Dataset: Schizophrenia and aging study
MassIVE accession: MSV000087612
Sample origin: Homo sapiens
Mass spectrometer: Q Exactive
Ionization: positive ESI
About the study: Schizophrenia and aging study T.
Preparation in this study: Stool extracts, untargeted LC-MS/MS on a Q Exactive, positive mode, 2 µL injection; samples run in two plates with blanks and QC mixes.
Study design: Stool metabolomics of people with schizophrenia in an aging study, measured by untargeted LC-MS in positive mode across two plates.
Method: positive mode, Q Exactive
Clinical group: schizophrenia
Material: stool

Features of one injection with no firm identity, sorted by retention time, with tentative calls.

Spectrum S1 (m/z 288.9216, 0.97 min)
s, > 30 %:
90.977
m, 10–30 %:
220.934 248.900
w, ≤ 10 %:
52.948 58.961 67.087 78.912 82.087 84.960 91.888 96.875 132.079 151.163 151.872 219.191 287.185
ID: Likely inorganic or metal-containing ion. Estimated probability 0.80.

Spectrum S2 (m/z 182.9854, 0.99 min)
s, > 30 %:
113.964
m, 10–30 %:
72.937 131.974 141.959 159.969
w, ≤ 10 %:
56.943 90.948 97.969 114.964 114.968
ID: Likely inorganic or metal-containing ion. Estimated probability 0.80.

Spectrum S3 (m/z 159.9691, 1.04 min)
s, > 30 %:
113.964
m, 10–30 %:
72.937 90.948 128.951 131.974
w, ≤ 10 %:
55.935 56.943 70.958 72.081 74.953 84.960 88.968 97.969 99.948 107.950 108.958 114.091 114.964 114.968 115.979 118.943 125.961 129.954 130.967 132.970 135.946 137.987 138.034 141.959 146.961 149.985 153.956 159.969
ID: Likely inorganic or metal-containing ion. Estimated probability 0.80.

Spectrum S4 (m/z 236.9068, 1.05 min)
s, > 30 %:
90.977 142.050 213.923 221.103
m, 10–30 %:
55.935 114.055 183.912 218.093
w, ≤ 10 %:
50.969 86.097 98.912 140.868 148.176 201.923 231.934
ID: Likely inorganic or metal-containing ion. Estimated probability 0.80.

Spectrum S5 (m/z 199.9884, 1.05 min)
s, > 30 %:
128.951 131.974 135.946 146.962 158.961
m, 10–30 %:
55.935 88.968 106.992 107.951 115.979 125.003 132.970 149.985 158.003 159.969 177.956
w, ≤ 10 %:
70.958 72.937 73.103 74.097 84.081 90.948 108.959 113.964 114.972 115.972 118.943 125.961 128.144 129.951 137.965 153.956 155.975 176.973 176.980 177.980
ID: Likely inorganic or metal-containing ion. Estimated probability 0.80.

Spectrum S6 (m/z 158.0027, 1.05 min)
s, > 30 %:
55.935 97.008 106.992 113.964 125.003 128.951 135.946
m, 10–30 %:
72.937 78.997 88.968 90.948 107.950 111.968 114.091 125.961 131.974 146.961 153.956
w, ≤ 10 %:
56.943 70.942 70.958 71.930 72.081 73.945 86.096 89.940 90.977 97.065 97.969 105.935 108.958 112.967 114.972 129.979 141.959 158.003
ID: Likely inorganic or metal-containing ion. Estimated probability 0.80.

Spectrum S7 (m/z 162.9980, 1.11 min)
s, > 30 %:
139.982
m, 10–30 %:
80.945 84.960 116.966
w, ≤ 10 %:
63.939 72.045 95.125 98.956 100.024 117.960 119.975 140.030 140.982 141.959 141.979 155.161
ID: Likely inorganic or metal-containing ion. Estimated probability 0.80.

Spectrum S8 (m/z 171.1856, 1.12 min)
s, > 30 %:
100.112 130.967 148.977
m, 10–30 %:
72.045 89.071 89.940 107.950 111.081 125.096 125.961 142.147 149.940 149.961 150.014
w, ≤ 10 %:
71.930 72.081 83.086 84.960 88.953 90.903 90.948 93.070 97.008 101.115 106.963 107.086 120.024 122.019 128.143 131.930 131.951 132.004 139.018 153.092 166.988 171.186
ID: Ion formula probably C10H23N2+. A better scan would help confirm this. Some main peaks are unassigned, so the spectrum may be mixed.

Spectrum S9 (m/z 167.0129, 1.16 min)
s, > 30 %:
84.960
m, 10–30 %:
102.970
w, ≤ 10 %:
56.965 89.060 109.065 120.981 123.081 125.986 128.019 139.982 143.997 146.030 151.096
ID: Likely inorganic or metal-containing ion. Estimated probability 0.80.

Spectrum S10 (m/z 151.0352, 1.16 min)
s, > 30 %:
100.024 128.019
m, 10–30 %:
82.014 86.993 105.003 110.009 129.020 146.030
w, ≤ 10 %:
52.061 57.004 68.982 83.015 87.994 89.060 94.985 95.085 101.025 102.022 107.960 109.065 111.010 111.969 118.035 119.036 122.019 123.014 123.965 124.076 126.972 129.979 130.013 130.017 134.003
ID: Probably not a sample metabolite as such: magnesium adduct ion, MgC5H7N2O2+. Estimated probability 0.79.

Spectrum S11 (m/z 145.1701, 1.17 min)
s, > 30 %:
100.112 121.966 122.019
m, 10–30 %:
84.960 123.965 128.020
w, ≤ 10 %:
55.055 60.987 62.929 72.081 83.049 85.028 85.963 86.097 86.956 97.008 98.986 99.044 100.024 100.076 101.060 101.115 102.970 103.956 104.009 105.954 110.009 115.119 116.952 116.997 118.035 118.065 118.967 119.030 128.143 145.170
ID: Ion C8H21N2+, likely [M+H]+ of C8H20N2; structure open. Some main peaks are unassigned, so the spectrum may be mixed.

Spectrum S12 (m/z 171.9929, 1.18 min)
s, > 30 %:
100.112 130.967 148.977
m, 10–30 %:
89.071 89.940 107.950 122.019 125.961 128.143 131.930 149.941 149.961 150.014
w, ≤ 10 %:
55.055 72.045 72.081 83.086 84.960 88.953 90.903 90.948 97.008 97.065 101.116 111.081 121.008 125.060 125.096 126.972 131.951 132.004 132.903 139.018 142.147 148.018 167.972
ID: Likely inorganic or metal-containing ion. Estimated probability 0.80.

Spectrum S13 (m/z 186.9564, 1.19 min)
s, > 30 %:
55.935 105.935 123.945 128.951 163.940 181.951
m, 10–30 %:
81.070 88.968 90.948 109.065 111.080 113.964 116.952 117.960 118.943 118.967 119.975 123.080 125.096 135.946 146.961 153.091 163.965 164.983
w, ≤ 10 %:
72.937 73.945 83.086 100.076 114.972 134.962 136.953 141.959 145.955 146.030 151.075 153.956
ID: Likely inorganic or metal-containing ion. Estimated probability 0.80.

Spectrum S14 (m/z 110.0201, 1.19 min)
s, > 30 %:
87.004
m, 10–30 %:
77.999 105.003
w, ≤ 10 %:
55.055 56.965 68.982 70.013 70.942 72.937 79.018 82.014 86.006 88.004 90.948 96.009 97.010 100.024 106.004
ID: Probably not a sample metabolite as such: magnesium adduct ion, MgC2H4N3O+. Estimated probability 0.91.

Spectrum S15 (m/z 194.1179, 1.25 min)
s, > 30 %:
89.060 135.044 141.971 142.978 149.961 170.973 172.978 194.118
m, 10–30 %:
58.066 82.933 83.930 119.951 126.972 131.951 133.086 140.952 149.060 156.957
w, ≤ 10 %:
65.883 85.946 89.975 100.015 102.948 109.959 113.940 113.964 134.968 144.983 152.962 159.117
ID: Ion formula probably C11H16NO2+. A better scan would help confirm this. Some main peaks are unassigned, so the spectrum may be mixed.

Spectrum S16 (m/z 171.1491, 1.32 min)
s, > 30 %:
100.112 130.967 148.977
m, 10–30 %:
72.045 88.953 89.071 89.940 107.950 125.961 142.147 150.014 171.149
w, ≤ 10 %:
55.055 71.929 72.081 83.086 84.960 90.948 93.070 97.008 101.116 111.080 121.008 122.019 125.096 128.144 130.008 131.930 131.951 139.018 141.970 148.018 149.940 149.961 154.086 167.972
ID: Ion C9H19N2O+, likely [M+H]+ of C9H18N2O; structure open. Some main peaks are unassigned, so the spectrum may be mixed.
